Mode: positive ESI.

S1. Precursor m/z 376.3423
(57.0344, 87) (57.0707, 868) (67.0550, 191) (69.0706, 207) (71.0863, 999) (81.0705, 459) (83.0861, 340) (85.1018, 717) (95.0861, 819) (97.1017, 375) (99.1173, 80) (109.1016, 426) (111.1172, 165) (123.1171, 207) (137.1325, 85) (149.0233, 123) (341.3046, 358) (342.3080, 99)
Low-mass fragments fit 123.1171 C9H15+, 111.1172 C8H15+, 109.1016 C8H13+, 99.1173 C7H15+, 97.1017 C7H13+, 95.0861 C7H11+, 85.1018 C6H13+, 83.0861 C6H11+, 81.0705 C6H9+, 71.0863 C5H11+, 69.0706 C5H9+, 67.0550 C5H7+. Retention time: 2534 s.

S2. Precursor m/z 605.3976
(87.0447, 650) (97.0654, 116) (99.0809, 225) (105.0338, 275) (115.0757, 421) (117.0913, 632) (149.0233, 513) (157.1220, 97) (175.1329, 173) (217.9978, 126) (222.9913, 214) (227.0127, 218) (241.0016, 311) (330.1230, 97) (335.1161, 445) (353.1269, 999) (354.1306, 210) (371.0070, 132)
Low-mass fragments fit 117.0913 C6H13O2+, 115.0757 C6H11O2+, 99.0809 C6H11O+, 97.0654 C6H9O+, 87.0447 C4H7O2+. Retention time: 2536 s.

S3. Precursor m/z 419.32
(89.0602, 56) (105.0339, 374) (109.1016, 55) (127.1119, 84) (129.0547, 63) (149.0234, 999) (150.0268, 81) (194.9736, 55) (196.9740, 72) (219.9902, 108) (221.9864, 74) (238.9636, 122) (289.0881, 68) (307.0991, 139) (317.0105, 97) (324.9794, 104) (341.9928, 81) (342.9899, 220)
Low-mass fragments fit 127.1119 C8H15O+, 109.1016 C8H13+, 89.0602 C4H9O2+. Retention time: 2536 s.

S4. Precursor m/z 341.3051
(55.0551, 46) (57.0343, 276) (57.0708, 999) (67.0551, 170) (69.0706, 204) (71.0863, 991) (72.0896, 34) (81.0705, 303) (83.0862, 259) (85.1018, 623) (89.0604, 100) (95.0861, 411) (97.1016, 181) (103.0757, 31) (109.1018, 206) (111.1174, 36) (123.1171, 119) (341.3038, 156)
Low-mass fragments fit 123.1171 C9H15+, 109.1018 C8H13+, 97.1016 C7H13+, 95.0861 C7H11+, 89.0604 C4H9O2+, 85.1018 C6H13+, 83.0862 C6H11+, 81.0705 C6H9+, 71.0863 C5H11+, 69.0706 C5H9+, 67.0551 C5H7+, 57.0343 C3H5O+. Retention time: 2537 s.

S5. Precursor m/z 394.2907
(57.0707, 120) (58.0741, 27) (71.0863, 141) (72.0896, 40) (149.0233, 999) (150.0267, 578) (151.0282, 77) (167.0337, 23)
Low-mass fragments fit 71.0863 C5H11+, 57.0707 C4H9+. Retention time: 2538 s.

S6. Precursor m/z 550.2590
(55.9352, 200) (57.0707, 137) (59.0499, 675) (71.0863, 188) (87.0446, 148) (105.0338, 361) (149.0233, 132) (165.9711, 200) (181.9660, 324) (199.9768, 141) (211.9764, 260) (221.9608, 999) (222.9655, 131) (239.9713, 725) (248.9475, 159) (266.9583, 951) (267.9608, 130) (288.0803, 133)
Low-mass fragments fit 87.0446 C4H7O2+, 71.0863 C5H11+, 59.0499 C3H7O+, 57.0707 C4H9+. Retention time: 2539 s.

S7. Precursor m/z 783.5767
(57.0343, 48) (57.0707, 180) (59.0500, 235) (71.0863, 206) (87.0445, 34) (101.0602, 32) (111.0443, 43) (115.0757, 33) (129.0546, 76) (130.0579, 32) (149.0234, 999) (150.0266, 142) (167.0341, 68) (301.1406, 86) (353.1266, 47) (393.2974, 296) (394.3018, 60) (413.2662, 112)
Low-mass fragments fit 71.0863 C5H11+, 59.0500 C3H7O+. Retention time: 2541 s.

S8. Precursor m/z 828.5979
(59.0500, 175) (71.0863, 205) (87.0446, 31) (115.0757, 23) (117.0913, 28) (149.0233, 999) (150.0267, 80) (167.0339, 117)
Low-mass fragments fit 71.0863 C5H11+, 59.0500 C3H7O+. Retention time: 2542 s.

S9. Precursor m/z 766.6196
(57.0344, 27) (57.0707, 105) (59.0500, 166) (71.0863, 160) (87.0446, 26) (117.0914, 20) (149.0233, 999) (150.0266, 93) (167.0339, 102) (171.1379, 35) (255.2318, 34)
Low-mass fragments fit 71.0863 C5H11+, 59.0500 C3H7O+, 57.0707 C4H9+. Retention time: 2543 s.

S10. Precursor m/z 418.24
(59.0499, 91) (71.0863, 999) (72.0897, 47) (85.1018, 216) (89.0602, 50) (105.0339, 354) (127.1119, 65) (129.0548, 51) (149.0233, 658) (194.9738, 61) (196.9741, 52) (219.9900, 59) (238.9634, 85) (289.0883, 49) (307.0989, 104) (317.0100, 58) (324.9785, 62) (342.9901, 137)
Low-mass fragments fit 129.0548 C6H9O3+, 127.1119 C8H15O+, 89.0602 C4H9O2+, 85.1018 C6H13+, 71.0863 C5H11+, 59.0499 C3H7O+. Retention time: 2545 s.

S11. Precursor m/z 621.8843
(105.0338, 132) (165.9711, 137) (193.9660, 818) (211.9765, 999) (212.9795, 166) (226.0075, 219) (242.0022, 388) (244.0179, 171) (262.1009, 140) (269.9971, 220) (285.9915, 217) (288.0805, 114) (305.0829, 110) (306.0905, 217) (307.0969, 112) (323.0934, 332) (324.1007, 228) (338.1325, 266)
No annotation. Retention time: 2546 s.

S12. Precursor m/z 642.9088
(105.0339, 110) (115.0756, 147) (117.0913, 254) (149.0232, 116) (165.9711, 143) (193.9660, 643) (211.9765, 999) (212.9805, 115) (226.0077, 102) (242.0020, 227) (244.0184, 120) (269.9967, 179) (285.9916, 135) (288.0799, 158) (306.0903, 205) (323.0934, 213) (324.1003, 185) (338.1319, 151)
Low-mass fragments fit 117.0913 C6H13O2+, 115.0756 C6H11O2+. Retention time: 2546 s.

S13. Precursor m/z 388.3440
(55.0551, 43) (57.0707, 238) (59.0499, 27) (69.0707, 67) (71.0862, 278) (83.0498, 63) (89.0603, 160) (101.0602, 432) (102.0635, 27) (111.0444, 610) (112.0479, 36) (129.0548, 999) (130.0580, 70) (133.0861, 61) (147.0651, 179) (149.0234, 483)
Low-mass fragments fit 129.0548 C6H9O3+, 111.0444 C6H7O2+, 101.0602 C5H9O2+, 89.0603 C4H9O2+, 83.0498 C5H7O+, 71.0862 C5H11+, 69.0707 C5H9+, 57.0707 C4H9+. Retention time: 2549 s.

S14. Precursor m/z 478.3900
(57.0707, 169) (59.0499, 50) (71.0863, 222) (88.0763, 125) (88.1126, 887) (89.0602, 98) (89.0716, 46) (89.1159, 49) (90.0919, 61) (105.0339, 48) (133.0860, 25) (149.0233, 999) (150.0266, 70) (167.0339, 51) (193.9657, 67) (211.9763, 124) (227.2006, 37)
Low-mass fragments fit 90.0919 C4H12NO+, 89.0602 C4H9O2+, 88.1126 C5H14N+, 88.0763 C4H10NO+, 71.0863 C5H11+, 57.0707 C4H9+. Retention time: 2550 s.

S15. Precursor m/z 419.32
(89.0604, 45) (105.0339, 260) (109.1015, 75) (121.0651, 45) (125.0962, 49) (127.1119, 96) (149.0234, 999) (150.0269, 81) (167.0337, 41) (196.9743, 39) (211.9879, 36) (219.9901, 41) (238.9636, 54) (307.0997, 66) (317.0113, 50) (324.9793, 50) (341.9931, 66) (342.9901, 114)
Low-mass fragments fit 127.1119 C8H15O+, 109.1015 C8H13+. Retention time: 2552 s.

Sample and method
Species: Theonella swinhoei
Mass spectrometer: Q Exactive
Sample: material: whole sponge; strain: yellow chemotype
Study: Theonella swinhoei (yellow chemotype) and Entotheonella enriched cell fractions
